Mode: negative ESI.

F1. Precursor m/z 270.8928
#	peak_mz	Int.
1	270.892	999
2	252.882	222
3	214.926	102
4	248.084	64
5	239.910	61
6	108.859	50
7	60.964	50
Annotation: Reads as inorganic or metal-containing ion. Confidence 0.65. Retention 18.1 min. Energy setting: 35.

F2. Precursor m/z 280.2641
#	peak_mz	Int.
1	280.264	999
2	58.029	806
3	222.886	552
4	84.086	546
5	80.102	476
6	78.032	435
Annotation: Ion formula probably C18H34NO-. Some main peaks are unassigned, so the spectrum may be mixed. Retention 17.7 min. Energy setting: 35.

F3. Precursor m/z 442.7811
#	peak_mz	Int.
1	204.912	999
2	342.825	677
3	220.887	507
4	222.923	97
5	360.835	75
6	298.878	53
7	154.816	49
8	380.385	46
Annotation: Reads as inorganic or metal-containing ion. Confidence 0.80. Retention 17.1 min. Energy setting: 35.

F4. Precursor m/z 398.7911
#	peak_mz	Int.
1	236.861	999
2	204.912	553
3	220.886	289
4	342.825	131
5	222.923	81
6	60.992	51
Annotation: Reads as inorganic or metal-containing ion. Confidence 0.80. Retention 17.6 min. Energy setting: 35.

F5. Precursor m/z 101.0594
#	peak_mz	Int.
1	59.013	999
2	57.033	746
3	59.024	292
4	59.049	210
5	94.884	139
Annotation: Losses from the precursor: C2H2O to 59.049, C3H6 to 59.013. Formula: undetermined. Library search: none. Retention 24.2 min. Energy setting: 35.

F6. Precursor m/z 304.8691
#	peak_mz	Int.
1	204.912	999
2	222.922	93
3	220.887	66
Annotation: Reads as inorganic or metal-containing ion. Confidence 0.80. Retention 17.5 min. Energy setting: 35.

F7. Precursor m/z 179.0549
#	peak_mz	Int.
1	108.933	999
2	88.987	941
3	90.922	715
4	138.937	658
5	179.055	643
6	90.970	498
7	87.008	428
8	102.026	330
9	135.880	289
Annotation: Ion formula C6H11O6-; adduct and structure open. This scan alone may not settle the call. Some main peaks are unassigned, so the spectrum may be mixed. The spectrum may be mixed. Retention 10.4 min. Energy setting: 35.

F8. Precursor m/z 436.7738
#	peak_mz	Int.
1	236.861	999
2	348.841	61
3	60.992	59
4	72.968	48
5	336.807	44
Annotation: Reads as inorganic or metal-containing ion. This scan alone may not settle the call. Confidence 0.78. Retention 17.8 min. Energy setting: 35.

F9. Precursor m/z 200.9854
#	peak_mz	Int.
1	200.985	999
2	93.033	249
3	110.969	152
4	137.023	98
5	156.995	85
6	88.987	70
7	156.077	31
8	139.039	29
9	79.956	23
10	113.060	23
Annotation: Ion formula C7H5O5S-; adduct and structure open. This scan alone may not settle the call. Retention 10.2 min. Energy setting: 35.

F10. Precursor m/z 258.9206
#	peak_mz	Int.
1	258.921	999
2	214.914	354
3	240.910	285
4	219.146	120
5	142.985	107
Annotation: Reads as inorganic or metal-containing ion. Confidence 0.65. Retention 23.2 min. Energy setting: 35.

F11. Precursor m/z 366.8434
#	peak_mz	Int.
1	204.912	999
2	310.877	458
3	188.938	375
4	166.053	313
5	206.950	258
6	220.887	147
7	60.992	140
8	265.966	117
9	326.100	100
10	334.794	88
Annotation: Reads as inorganic or metal-containing ion. Confidence 0.80. Retention 18.0 min. Energy setting: 35.

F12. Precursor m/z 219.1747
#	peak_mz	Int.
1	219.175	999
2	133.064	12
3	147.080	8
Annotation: Ion formula probably C15H23O-. Retention 23.3 min. Energy setting: 35.

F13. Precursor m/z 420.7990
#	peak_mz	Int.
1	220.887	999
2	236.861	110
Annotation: Reads as inorganic or metal-containing ion. Confidence 0.80. Retention 17.2 min. Energy setting: 35.

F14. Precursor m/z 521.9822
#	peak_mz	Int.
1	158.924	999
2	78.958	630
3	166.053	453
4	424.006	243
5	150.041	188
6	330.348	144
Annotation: Ion formula C10H15N5O14P3-; adduct and structure open. Some main peaks are unassigned, so the spectrum may be mixed. Retention 11.5 min. Energy setting: 35.

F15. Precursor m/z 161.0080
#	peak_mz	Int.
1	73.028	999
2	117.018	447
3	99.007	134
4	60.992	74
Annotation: Ion formula C5H5O6-; adduct and structure open. This scan alone may not settle the call. Retention 11.2 min. Energy setting: 35.

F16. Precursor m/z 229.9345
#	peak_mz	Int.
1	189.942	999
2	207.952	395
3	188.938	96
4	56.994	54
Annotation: Reads as inorganic or metal-containing ion. Confidence 0.80. Retention 16.7 min. Energy setting: 35.

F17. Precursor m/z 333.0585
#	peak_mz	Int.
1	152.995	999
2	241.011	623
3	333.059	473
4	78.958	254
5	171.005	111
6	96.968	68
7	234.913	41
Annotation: Ranked ion formulas (unconfirmed): C11H13N2O10- (53% of fragment height); C10H14N4O7P- (58% of fragment height). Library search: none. Retention 9.1 min. Energy setting: 35.

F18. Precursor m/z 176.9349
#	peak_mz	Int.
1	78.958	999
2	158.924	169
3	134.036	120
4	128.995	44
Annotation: Losses from the precursor: H2O to 158.924, H3PO4 to 78.958. Formula: undetermined. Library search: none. Retention 10.1 min. Energy setting: 35.

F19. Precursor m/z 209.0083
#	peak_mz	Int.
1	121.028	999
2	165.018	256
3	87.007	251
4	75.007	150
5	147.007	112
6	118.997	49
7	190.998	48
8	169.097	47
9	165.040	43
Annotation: Ion formula probably C9H5O6-. The call may need more than this one scan. Retention 10.8 min. Energy setting: 35.

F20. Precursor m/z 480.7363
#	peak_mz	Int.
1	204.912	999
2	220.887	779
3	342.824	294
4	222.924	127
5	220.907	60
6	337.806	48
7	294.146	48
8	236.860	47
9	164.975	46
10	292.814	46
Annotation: Reads as inorganic or metal-containing ion. Confidence 0.80. Retention 17.2 min. Energy setting: 35.

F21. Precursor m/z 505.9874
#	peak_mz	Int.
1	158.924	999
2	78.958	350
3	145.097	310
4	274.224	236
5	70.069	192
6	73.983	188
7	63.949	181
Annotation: Ion formula C10H15N5O13P3-; adduct and structure open. Some main peaks are unassigned, so the spectrum may be mixed. Retention 12.1 min. Energy setting: 35.

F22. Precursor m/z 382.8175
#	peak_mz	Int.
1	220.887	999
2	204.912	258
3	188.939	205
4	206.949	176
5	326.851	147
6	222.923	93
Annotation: Reads as inorganic or metal-containing ion. Confidence 0.80. Retention 17.8 min. Energy setting: 35.

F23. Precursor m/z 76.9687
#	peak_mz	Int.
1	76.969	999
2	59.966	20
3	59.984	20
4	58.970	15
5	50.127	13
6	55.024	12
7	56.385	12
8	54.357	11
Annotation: Reads as inorganic or metal-containing ion. This scan alone may not settle the call. Confidence 0.78. Retention 18.1 min. Energy setting: 35.

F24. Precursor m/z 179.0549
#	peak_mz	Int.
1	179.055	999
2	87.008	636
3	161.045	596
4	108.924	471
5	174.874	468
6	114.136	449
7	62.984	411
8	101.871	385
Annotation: Ion formula probably C6H11O6-. This scan alone may not settle the call. Retention 24.3 min. Energy setting: 35.

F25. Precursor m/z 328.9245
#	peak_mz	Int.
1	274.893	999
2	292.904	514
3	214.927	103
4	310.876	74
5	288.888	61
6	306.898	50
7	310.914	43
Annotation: Reads as inorganic or metal-containing ion. Confidence 0.80. Retention 13.5 min. Energy setting: 35.

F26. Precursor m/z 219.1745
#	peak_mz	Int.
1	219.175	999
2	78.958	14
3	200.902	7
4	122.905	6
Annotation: Ion formula probably C15H23O-. Retention 9.3 min. Energy setting: 35.

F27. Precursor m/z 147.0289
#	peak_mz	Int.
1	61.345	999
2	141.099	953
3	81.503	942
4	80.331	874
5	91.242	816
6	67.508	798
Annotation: Ion formula probably C5H7O5-. This scan alone may not settle the call. Some main peaks are unassigned, so the spectrum may be mixed. Retention 23.2 min. Energy setting: 35.

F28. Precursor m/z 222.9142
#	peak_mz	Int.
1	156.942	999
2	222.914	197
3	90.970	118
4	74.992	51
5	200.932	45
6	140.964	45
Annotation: Reads as inorganic or metal-containing ion. Confidence 0.80. Retention 15.8 min. Energy setting: 35.

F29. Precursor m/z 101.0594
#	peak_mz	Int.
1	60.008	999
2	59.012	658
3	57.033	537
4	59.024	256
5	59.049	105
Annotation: Losses from the precursor: C3H6 to 59.012. Formula: undetermined. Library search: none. The spectrum may be mixed. Retention 8.7 min. Energy setting: 35.

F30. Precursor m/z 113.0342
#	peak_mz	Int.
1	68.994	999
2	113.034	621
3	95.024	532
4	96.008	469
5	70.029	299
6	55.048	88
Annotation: Losses from the precursor: NH3 to 96.008, H2O to 95.024, HNCO to 70.029. Formula: undetermined. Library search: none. Retention 7.6 min. Energy setting: 35.

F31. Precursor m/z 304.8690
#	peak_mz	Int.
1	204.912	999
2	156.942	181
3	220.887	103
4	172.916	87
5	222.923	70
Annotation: Reads as inorganic or metal-containing ion. Confidence 0.80. Retention 18.0 min. Energy setting: 35.

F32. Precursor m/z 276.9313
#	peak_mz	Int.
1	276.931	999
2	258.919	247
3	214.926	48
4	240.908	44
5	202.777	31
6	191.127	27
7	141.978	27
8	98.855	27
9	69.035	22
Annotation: Reads as inorganic or metal-containing ion. Confidence 0.80. Retention 23.5 min. Energy setting: 35.

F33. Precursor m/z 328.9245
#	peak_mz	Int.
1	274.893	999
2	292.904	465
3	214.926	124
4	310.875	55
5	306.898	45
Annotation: Reads as inorganic or metal-containing ion. Confidence 0.80. Retention 15.1 min. Energy setting: 35.

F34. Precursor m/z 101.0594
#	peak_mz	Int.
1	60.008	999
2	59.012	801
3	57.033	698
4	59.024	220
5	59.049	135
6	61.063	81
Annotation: Losses from the precursor: C3H6 to 59.012. Formula: undetermined. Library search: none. The spectrum may be mixed. Retention 9.7 min. Energy setting: 35.

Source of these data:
Sample origin: Mus musculus
MS platform: Thermo Q Exactive Orbitrap
Study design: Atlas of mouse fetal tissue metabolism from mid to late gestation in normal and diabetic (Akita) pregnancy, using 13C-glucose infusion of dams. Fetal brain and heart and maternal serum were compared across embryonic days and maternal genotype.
Sample: treatment: 13C-glucose infusion of dam for 3 hours; genotype: wild type dam; health: normal pregnancy (euglycemic); material: fetal brain; time: embryonic day 10
Data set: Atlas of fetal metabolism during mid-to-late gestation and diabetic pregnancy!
